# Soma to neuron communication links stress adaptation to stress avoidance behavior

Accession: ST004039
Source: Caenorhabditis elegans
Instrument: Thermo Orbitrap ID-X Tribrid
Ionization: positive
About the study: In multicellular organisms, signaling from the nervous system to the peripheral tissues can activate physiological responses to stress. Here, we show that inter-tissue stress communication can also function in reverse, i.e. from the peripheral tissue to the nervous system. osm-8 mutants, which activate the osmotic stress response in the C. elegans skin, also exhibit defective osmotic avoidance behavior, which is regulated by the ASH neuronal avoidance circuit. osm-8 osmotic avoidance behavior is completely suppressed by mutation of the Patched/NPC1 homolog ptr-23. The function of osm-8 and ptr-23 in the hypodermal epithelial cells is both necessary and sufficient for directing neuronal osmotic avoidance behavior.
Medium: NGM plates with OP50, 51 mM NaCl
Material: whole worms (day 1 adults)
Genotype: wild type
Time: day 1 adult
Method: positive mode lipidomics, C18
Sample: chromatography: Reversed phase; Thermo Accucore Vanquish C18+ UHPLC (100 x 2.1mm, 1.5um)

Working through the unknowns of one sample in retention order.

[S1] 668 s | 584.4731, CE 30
67.9379 = 435
68.9626 = 459
89.0597 = 906 C4H9O2+
126.9569 = 459
133.0854 = 999 C6H13O3+
143.9930 = 484
Interpretation: C30H66NO9+; most likely C30H62O9 as [M+NH4]+. No structure assigned.
Candidates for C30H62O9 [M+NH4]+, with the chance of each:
CCCCCCCCCCCCCCOCCOCCOCCOCCOCCOCCOCCOCCO 46%
not listed 54%

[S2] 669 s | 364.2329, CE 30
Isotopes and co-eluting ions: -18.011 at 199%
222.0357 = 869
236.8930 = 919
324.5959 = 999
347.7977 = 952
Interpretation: Best ion formula, uncertain: C17H34NO7+. Another ion of the same compound would help confirm this. Some main peaks are unassigned, so the spectrum may be mixed.

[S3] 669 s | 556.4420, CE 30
80.8701 = 386
89.0596 = 999 C4H9O2+
107.9075 = 333
123.8685 = 397
133.0859 = 982 C6H13O3+
194.0184 = 433
Interpretation: C28H62NO9+; most likely C28H58O9 as [M+NH4]+. No structure assigned. Class: Organooxygen compounds.
Candidates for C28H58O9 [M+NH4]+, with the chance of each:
Octaethylene glycol monododecyl ether, CCCCCCCCCCCCOCCOCCOCCOCCOCCOCCOCCOCCO 49%
CCCCCCOCCOCCOCCOCCOCCOCCOCCOCCOCCCCCC 7%
CCCCCCCOCCOCCOCCOCCOCCOCCOCCOCCOCCCCC 6%
not listed 38%

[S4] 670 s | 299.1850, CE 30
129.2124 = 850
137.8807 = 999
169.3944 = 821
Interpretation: Best ion formula, uncertain: C16H27O5+. Another ion of the same compound would help confirm this. Some main peaks are unassigned, so the spectrum may be mixed. The spectrum may be mixed.

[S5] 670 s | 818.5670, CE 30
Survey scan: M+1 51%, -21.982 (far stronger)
86.0963 = 237 C5H12N+
95.0855 = 32
146.9815 = 999 C2H5NaO4P+
184.0730 = 107
489.2399 = 26
491.2510 = 24
613.5186 = 282 C40H69O4+
614.5253 = 32
635.5006 = 997
636.5019 = 103
759.4924 = 415 C42H73NaO8P+ (loss of C3H9N)
760.4964 = 42
818.5649 = 264 precursor
Interpretation: Best ion formula, uncertain: C45H82NNaO8P+. Class: Glycerophospholipids.

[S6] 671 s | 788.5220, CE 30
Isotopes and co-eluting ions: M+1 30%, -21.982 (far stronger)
120.9663 = 457
146.9818 = 168 C2H5NaO4P+
164.0085 = 515 C2H8NNaO4P+
184.0733 = 999
185.0769 = 191
230.1342 = 119
371.1903 = 136
625.5190 = 144 C41H69O4+
647.4962 = 610
745.4836 = 142
Interpretation: Best ion formula, uncertain: C43H76NNaO8P+. Class: Glycerophospholipids. A better scan would help confirm this.

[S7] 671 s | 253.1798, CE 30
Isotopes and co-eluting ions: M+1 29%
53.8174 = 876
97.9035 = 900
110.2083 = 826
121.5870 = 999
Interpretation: Best ion formula, uncertain: C15H25O3+. A better scan would help confirm this. Some main peaks are unassigned, so the spectrum may be mixed.

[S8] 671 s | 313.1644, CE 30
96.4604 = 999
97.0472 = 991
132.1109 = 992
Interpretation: Best ion formula, uncertain: C16H25O6+. Another ion of the same compound would help confirm this. Some main peaks are unassigned, so the spectrum may be mixed. The spectrum may be mixed.

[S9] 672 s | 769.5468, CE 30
86.0961 = 39
146.9815 = 33
184.0731 = 999 C5H15NO4P+
Interpretation: C42H78N2O8P+; most likely C42H74NO8P as [M+NH4]+. No structure assigned. Class: Glycerophospholipids. The spectrum may be mixed.

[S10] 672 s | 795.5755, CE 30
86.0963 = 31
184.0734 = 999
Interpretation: Tentatively PE-NMe2(20:4(5Z,8Z,11Z,14Z)/18:1(11Z)), CCCCCC=CCC=CCC=CCC=CCCCC(=O)OCC(COP(=O)(O)OCCN(C)C)OC(=O)CCCCCCCCCC=CCCCCCC or a related isomer (C45H80NO8P, [M+H]+). The selected precursor is its M+1 isotope peak.

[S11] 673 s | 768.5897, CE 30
81.0698 = 49 C6H9+
83.0855 = 37
86.0963 = 84 C5H12N+
116.8838 = 34
135.1169 = 42 C10H15+
139.8605 = 32
146.9812 = 278
184.0731 = 999 C5H15NO4P+
347.7797 = 37
388.3241 = 40
518.8205 = 34
563.5005 = 96 C36H67O4+
585.4828 = 230
598.0634 = 38
626.5227 = 98
627.5247 = 363
649.4564 = 37
709.4833 = 109
Interpretation: C44H83NO7P+; most likely C44H82NO7P as [M+H]+. No structure assigned. The spectrum may be mixed.

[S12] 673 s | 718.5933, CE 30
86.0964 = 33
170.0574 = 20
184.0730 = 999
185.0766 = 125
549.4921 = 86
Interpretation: Likely the lipid SM 35:1;O2 (C40H81N2O6P, [M+H]+). The selected precursor is its M+1 isotope peak. The spectrum may be mixed.

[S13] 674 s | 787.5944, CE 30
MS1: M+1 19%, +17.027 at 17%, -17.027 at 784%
86.0962 = 41 C5H12N+
125.0004 = 24
184.0731 = 999 C5H15NO4P+
185.0766 = 310
186.0775 = 204
Interpretation: Tentatively the lipid PC 33:1 (C41H80NO8P, [M+CH3CN+H]+). Another ion of the same compound would help confirm this.

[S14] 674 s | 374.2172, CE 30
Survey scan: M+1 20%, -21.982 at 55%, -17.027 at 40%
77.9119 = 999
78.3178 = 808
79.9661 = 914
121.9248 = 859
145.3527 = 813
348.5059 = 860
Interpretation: Best ion formula, uncertain: C18H32NO7+. A better scan would help confirm this. Some main peaks are unassigned, so the spectrum may be mixed.

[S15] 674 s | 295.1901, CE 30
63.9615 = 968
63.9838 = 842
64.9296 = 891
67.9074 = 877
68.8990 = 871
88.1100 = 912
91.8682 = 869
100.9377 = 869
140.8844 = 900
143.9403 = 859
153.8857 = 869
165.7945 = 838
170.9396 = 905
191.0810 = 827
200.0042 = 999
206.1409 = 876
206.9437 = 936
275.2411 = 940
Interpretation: Best ion formula, uncertain: C17H27O4+. A better scan would help confirm this. Some main peaks are unassigned, so the spectrum may be mixed. The spectrum may be mixed.

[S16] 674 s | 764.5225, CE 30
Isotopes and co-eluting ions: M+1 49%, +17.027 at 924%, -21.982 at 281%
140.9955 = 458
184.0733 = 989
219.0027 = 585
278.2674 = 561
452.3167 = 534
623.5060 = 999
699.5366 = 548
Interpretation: Best ion formula, uncertain: C43H75NO8P+.

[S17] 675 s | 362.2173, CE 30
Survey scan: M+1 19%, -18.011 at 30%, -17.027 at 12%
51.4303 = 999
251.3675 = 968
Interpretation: Best ion formula, uncertain: C17H32NO7+. A better scan would help confirm this. Some main peaks are unassigned, so the spectrum may be mixed.

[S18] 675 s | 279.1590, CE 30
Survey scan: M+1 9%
52.4552 = 144
65.5009 = 128
119.2384 = 128
149.0234 = 999 C8H5O3+
Interpretation: Tentatively Dibutyl phthalate, CCCCOC(=O)c1ccccc1C(=O)OCCCC or a related isomer (C16H22O4, [M+H]+). Class: Benzene and substituted derivatives. A better scan would help confirm this.
Candidates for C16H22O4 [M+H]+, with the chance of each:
Dibutyl phthalate, CCCCOC(=O)c1ccccc1C(=O)OCCCC 29%
Diisobutyl phthalate, CC(C)COC(=O)c1ccccc1C(=O)OCC(C)C 9%
Octyl hydrogen phthalate, CCCCCCCCOC(=O)c1ccccc1C(=O)O 6%
2-(2-methylheptoxycarbonyl)benzoic acid, CCCCCC(C)COC(=O)c1ccccc1C(=O)O 3%
not listed 53%

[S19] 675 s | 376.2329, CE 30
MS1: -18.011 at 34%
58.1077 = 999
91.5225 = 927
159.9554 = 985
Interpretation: Best ion formula, uncertain: C18H34NO7+. A better scan would help confirm this. Some main peaks are unassigned, so the spectrum may be mixed.

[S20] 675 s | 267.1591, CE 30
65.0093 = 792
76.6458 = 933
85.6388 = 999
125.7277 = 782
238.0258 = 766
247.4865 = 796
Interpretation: Best ion formula, uncertain: C15H23O4+. A better scan would help confirm this. Some main peaks are unassigned, so the spectrum may be mixed.

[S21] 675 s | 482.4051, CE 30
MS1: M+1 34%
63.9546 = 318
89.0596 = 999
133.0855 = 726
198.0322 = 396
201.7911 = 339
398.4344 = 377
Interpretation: C25H56NO7+; most likely C25H52O7 as [M+NH4]+. No structure assigned. A better scan would help confirm this.
Candidates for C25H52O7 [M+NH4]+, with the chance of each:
CCCCCCCCCCCCCOCCOCCOCCOCCOCCOCCO 30%
CCCCCCCCCCCC(C)OCCOCCOCCOCCOCCOCCO (in silico) 4%
CC(C)CCCCCCCCCCOCCOCCOCCOCCOCCOCCO 3%
not listed 63%

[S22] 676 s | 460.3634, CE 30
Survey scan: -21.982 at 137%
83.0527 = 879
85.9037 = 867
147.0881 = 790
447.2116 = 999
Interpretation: Best ion formula, uncertain: C25H50NO6+. A better scan would help confirm this. Some main peaks are unassigned, so the spectrum may be mixed.

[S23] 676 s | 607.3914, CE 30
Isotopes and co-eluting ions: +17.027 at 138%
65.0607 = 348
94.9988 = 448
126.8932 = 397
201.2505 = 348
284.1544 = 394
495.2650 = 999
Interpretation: Best ion formula, uncertain: C38H56O4P+. A better scan would help confirm this.

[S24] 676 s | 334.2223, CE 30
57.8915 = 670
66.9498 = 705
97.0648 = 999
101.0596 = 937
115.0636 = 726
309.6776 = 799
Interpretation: Composition C16H32NO6+; not identified further. A better scan would help confirm this. The spectrum may be mixed.

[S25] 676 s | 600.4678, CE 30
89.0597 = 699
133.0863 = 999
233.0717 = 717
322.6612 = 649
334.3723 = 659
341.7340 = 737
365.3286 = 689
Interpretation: Tentatively Polidocanol, CCCCCCCCCCCCOCCOCCOCCOCCOCCOCCOCCOCCOCCO or a related isomer (C30H62O10, [M+NH4]+).
